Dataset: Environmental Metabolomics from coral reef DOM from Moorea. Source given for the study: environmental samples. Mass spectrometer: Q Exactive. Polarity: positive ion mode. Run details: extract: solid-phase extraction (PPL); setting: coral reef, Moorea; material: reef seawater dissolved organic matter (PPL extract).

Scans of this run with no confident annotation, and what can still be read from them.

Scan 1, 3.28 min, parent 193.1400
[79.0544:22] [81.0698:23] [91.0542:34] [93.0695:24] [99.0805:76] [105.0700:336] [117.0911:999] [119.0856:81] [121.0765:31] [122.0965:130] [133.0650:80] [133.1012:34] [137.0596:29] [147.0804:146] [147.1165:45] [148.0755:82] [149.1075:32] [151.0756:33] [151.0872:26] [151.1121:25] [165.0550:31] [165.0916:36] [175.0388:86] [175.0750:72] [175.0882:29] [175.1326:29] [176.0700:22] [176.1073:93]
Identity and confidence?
Unassigned.

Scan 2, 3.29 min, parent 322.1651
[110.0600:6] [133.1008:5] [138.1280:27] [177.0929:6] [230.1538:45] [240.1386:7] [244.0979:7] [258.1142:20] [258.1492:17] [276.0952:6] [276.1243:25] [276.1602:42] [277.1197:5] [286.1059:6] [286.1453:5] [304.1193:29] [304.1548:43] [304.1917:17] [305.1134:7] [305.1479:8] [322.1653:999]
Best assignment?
Likely formula C17H23NO5 ([M+H]+, ion C17H24NO5+). (p = 0.88).
Assigned peaks: 322.1653: C17H24NO5+ precursor; 304.1548: C17H22NO4+; 276.1602: C16H22NO3+; 276.1243: C15H18NO4+; 258.1492: C16H20NO2+; 244.0979: C14H14NO3+; 240.1386: C16H18NO+; 230.1538: C15H20NO+; 138.1280: C9H16N+; 133.1008: C10H13+; 110.0600: C6H8NO+

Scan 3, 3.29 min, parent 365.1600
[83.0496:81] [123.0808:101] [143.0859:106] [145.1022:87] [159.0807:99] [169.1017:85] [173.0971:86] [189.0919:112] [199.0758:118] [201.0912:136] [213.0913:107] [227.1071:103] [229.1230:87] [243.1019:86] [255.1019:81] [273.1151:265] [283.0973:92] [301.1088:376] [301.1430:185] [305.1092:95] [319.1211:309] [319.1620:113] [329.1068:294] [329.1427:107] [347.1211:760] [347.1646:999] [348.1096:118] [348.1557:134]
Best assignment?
Losses from the precursor: CH2O2 + H2O to 301.1430. Small ions: 169.1017 C13H13+, 143.0859 C11H11+, 123.0808 C8H11O+, 83.0496 C5H7O+.

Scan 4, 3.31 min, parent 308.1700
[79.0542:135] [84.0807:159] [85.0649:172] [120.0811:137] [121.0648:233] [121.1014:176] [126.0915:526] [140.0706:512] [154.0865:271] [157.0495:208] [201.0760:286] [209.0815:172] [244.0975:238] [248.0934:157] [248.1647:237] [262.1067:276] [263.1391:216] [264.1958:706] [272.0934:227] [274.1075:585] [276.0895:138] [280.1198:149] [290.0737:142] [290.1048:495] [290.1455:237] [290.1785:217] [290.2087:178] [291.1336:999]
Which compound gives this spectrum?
Small ions: 154.0865 C8H12NO2+, 126.0915 C7H12NO+, 121.1014 C9H13+, 120.0811 C8H10N+, 85.0649 C5H9O+, 84.0807 C5H10N+, 79.0542 C6H7+. Often a marker: 84.0807 (lysine or pipecolate immonium); isomers are possible.

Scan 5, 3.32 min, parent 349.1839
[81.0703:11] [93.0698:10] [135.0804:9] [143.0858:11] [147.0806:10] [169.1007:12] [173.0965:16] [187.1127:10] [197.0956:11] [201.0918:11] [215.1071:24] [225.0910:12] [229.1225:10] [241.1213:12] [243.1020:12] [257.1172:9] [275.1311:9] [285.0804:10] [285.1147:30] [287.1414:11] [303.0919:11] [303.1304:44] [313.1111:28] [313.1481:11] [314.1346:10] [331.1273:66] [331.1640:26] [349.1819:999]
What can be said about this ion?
Ion formula probably C14H30NaO8+. Another ion of the same compound would help confirm this.

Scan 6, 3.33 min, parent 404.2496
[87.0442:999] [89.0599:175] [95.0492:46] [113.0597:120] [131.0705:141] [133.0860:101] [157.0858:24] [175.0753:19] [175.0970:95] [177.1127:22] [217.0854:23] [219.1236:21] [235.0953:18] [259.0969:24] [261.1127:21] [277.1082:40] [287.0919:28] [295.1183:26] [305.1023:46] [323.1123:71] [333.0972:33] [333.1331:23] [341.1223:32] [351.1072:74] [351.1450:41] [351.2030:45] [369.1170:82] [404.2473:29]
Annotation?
Ion formula probably C16H38NO10+. Another ion of the same compound would help confirm this. (p = 0.61).
Assigned peaks: 404.2473: C16H38NO10+ precursor; 351.2030: C16H31O8+; 175.0970: C8H15O4+; 133.0860: C6H13O3+; 131.0705: C6H11O3+; 113.0597: C6H9O2+; 95.0492: C6H7O+; 89.0599: C4H9O2+; 87.0442: C4H7O2+

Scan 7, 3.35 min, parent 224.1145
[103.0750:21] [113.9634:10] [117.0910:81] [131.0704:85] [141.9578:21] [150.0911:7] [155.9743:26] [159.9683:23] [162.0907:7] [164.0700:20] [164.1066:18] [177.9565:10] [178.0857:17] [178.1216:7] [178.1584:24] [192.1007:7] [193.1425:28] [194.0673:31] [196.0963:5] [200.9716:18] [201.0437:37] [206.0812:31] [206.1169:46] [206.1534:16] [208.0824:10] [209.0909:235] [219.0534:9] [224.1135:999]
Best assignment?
Ion formula probably C9H14N5O2+. This scan alone may not settle the call.

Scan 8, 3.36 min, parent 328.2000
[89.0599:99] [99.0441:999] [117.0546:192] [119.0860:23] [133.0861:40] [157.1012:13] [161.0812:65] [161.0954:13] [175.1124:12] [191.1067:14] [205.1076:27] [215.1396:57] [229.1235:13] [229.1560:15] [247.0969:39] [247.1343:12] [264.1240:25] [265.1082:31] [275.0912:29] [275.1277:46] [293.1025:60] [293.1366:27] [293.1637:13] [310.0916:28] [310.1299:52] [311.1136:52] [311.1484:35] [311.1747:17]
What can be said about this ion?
Small ions: 117.0546 C5H9O3+, 99.0441 C5H7O2+, 89.0599 C4H9O2+.
